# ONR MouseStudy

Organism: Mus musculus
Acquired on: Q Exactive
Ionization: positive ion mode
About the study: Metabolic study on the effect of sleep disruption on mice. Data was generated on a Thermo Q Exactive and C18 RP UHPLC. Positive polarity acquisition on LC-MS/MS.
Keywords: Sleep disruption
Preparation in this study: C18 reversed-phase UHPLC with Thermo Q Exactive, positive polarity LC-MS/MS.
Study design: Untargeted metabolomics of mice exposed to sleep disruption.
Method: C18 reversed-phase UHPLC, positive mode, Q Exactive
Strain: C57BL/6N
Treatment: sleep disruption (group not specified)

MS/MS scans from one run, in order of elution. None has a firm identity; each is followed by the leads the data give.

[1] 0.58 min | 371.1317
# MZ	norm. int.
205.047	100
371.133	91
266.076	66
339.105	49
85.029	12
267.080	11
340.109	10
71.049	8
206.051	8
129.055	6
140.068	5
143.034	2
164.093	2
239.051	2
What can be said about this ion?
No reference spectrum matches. Formula: undetermined. Mass differences fit CH4O to 339.105. Small ions: 85.029 C4H5O2+.

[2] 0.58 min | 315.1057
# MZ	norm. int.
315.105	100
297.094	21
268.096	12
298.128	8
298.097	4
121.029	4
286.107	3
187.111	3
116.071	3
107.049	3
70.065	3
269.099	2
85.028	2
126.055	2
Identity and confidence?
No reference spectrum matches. Formula: undetermined. Small ions: 116.071 C5H10NO2+, 85.028 C4H5O2+, 70.065 C4H8N+.

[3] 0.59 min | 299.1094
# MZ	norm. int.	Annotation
299.110	100	precursor
255.086	5
167.070	2	C9H11O3+
203.053	2	C6H12NaO6+ (C6H8O lost)
107.049	2	C7H7O+
208.093	1
208.058	1
219.066	1
124.039	1
89.060	1	C4H9O2+
What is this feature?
Ion formula probably C12H20NaO7+. This ion alone may not settle the call. Confidence 0.83.

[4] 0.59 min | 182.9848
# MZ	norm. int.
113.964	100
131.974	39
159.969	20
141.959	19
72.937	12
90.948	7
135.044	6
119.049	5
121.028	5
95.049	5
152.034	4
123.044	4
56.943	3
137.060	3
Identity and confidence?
Reads as inorganic or metal-containing ion. Confidence 0.80.

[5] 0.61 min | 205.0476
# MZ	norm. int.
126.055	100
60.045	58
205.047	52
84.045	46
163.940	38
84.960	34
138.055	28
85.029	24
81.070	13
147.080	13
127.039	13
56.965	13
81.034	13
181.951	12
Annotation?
Ion formula probably C9H10NaO4+. This ion alone may not settle the call. Much of the strong signal is not assigned to this ion.

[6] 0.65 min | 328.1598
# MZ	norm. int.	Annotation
127.075	100	C7H11O2+
177.039	90	C6H9O6+
81.070	90	C6H9+
99.080	71	C6H11O+
257.102	54	C12H17O6+ (H9NO3 lost)
85.029	35	C4H5O2+
159.028	35	C6H7O5+
269.101	32
195.065	31	C10H11O4+
147.044	29
229.107	29	C11H17O5+ (CH9NO4 lost)
141.019	19	C6H5O4+
131.034	14	C5H7O4+
103.039	13	C4H7O3+
What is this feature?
Ion formula probably C12H26NO9+. Confidence 0.59.

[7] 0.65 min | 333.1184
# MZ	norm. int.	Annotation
107.049	100	C7H7O+
333.118	34	precursor
137.060	20	C8H9O2+
297.094	10
140.068	6
139.073	5
155.033	4	C7H7O4+
97.028	2
167.070	2
139.039	2
86.097	2
85.029	2
225.075	2
137.024	2
Which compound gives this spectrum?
Likely formula C14H20O9 ([M+H]+, ion C14H21O9+). Likely class: Organooxygen compounds. A better scan would help confirm this. Confidence 0.85.

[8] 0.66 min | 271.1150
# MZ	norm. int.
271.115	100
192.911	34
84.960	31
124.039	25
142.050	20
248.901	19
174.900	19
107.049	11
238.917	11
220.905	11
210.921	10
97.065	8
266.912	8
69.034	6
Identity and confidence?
Reads as inorganic or metal-containing ion. A better scan would help confirm this. Confidence 0.78.

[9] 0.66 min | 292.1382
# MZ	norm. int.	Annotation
97.065	100	C6H9O+
97.028	97	C5H5O2+
79.054	85	C6H7+
81.070	35	C6H9+
125.060	20	C7H9O2+
85.029	19	C4H5O2+
69.034	18	C4H5O+
115.039	17	C5H7O3+
115.076	15	C6H11O2+
161.044	13	C6H9O5+
99.080	12	C6H11O+
177.039	7	C6H9O6+
232.929	6
147.045	6
Which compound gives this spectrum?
Ion formula probably C12H22NO7+. Confidence 0.61.

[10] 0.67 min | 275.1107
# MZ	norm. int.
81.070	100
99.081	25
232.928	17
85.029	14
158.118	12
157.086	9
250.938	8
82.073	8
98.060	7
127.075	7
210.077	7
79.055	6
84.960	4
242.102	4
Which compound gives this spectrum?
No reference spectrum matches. Formula: undetermined. Small ions: 85.029 C4H5O2+, 81.070 C6H9+, 79.055 C6H7+.

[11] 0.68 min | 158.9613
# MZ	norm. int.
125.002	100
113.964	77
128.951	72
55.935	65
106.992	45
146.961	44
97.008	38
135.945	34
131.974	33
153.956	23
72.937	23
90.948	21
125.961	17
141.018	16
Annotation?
Reads as inorganic or metal-containing ion. Confidence 0.80.

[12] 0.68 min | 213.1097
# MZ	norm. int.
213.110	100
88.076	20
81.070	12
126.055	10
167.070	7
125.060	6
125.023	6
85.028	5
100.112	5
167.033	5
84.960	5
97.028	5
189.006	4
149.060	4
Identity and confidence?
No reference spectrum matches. Formula: undetermined. Small ions: 88.076 C4H10NO+.

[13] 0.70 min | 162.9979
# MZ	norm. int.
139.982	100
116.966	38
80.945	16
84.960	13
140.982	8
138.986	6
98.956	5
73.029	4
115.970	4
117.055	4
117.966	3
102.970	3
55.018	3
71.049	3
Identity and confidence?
Reads as inorganic or metal-containing ion. Confidence 0.80.

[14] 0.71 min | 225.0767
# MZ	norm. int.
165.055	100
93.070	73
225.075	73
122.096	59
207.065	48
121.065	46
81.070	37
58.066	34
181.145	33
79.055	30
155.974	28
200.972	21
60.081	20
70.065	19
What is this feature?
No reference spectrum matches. Formula: undetermined. Mass differences fit C2H4O2 to 165.055. Small ions: 93.070 C7H9+, 81.070 C6H9+, 79.055 C6H7+, 70.065 C4H8N+, 60.081 C3H10N+, 58.066 C3H8N+. Often a marker: 70.065 (proline immonium); isomers are possible.

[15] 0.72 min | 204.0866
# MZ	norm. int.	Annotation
126.055	100	C6H8NO2+ (C2H6O3 lost)
60.045	75	C2H6NO+
84.044	55	C4H6NO+
81.070	45	C6H9+
88.953	30
163.940	27
138.055	26	C7H8NO2+ (CH6O3 lost)
181.951	22
128.951	22
144.066	17	C6H10NO3+ (C2H4O2 lost)
109.028	12	C6H5O2+ (C2H9NO3 lost)
186.077	11	C8H12NO4+ (H2O lost)
139.982	10
127.039	10	C6H7O3+ (C2H7NO2 lost)
Annotation?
Tentatively N-acetylglucosamine, CC(=O)NC1C(O)OC(CO)C(O)C1O or a related isomer (C8H15NO6, [M+H-H2O]+). Confidence 0.51.
Chance of each structure: N-acetylglucosamine, CC(=O)NC1C(O)OC(CO)C(O)C1O as [M+H-H2O]+: 0.19; N-Acetyl-glucopyranosylamine, CC(=O)NC1OC(CO)C(O)C(O)C1O as [M+H-H2O]+: 0.08; CC1=NC2C(O1)OC(CO)C(O)C2O as [M+H]+: 0.06; N-Acetyl-D-Mannosamine, CC(=O)NC(C=O)C(O)C(O)C(O)CO as [M+H-H2O]+: 0.04; not listed: 0.63

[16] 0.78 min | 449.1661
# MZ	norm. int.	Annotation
107.049	100	C7H7O+
140.068	18
85.028	14	C4H5O2+
129.055	4	C6H9O3+
97.029	4	C5H5O2+
145.050	3
127.039	3
137.059	3
71.049	2
185.061	2
412.675	2
153.957	2
54.041	2
Which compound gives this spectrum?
Ion formula probably C19H29O12+. This ion alone may not settle the call. Confidence 0.57.

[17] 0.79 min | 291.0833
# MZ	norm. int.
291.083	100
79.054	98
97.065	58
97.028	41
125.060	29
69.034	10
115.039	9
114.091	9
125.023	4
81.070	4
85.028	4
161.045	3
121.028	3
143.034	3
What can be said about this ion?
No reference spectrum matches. Formula candidates: C10H15N2O8+, score 0.17; C13H16NaO6+, score 0.08. Small ions: 115.039 C5H7O3+, 79.054 C6H7+, 69.034 C4H5O+.

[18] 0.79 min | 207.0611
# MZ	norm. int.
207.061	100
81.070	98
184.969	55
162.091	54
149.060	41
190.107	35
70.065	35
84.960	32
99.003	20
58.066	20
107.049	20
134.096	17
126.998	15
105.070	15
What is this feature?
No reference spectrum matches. Formula: undetermined. Small ions: 105.070 C8H9+, 81.070 C6H9+.

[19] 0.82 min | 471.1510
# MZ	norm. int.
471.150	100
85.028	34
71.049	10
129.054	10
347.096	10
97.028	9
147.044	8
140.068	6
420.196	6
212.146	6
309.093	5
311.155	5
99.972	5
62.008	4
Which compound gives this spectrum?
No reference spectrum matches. Formula: undetermined. Small ions: 85.028 C4H5O2+.

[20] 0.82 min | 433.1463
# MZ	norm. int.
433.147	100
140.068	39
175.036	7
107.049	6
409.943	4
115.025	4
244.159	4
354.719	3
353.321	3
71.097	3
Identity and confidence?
Ion formula probably C20H26NaO9+. This ion alone may not settle the call.

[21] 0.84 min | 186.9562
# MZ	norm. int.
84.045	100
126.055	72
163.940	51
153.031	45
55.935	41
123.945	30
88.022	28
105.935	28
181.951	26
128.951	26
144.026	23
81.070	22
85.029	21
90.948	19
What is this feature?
Reads as inorganic or metal-containing ion. Confidence 0.80.

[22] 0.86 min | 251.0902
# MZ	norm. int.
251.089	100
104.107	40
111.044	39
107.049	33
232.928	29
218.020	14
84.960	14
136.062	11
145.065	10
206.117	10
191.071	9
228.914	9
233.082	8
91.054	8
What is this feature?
Ion formula probably C11H16NaO5+. This ion alone may not settle the call.

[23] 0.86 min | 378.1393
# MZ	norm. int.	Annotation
199.060	100	C9H11O5+
155.070	50	C8H11O3+
107.049	37	C7H7O+
140.047	32	C7H8O3+•
309.095	26
85.029	24	C4H5O2+
123.044	13	C7H7O2+
181.049	9	C9H9O4+
140.068	8
137.905	7
191.206	6
228.206	6
60.988	6
120.017	5
What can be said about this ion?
[M+NH4]+ of C15H20O10; probably Glucosyringic acid, COc1cc(C(=O)O)cc(OC)c1OC1OC(CO)C(O)C(O)C1O or a near isomer. Likely class: Tannins. A better scan would help confirm this. Confidence 0.86.
Chance of each structure for C15H20O10 [M+NH4]+: Glucosyringic acid, COc1cc(C(=O)O)cc(OC)c1OC1OC(CO)C(O)C(O)C1O: 0.36; Benzoic acid + 1O, 2MeO, O-Hex, COc1cc(C(=O)OC2OC(CO)C(O)C(O)C2O)cc(OC)c1O: 0.11; not listed: 0.53

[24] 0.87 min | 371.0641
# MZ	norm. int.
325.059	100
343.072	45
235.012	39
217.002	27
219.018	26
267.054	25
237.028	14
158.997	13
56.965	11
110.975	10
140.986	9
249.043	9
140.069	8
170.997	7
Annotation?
Reads as metal adduct ion. Confidence 0.85.

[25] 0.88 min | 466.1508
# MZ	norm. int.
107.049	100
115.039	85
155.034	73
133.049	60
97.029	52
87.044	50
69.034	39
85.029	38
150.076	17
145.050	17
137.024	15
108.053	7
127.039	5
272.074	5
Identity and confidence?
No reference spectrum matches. Formula: undetermined. Small ions: 115.039 C5H7O3+, 87.044 C4H7O2+, 85.029 C4H5O2+.

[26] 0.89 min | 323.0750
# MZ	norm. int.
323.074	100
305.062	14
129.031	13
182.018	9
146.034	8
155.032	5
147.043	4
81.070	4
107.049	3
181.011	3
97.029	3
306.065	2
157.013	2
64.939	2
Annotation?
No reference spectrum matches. Formula candidates: C13H16NaO8+, score 0.46. Small ions: 81.070 C6H9+.

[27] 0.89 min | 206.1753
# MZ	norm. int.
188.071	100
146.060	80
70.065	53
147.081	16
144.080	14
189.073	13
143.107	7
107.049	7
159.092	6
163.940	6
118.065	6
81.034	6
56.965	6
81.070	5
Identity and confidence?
Ion formula probably C10H24NO3+. A better scan would help confirm this. Much of the strong signal is not assigned to this ion.

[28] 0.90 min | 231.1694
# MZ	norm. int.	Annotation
86.097	100	C5H12N+
72.081	55	C4H10N+
208.955	15
87.100	9
107.049	6	C7H7O+
84.960	5
85.029	4	C4H5O2+
186.092	4
132.102	4
118.087	3
124.039	3
192.911	3
164.983	3
100.076	3
What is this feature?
Likely formula C11H22N2O3 ([M+H]+, ion C11H23N2O3+). Likely class: Carboxylic acids and derivatives. Confidence 0.95.
Chance of each structure for C11H22N2O3 [M+H]+: Valylleucine, CC(C)CC(NC(=O)C(N)C(C)C)C(=O)O: 0.18; ValylIsoleucine, CCC(C)C(NC(=O)C(N)C(C)C)C(=O)O: 0.08; not listed: 0.74

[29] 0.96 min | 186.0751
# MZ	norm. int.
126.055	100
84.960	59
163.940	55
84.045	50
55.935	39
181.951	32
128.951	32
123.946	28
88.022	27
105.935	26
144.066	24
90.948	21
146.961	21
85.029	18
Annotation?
Ion formula probably C8H12NO4+. A better scan would help confirm this. Much of the strong signal is not assigned to this ion.
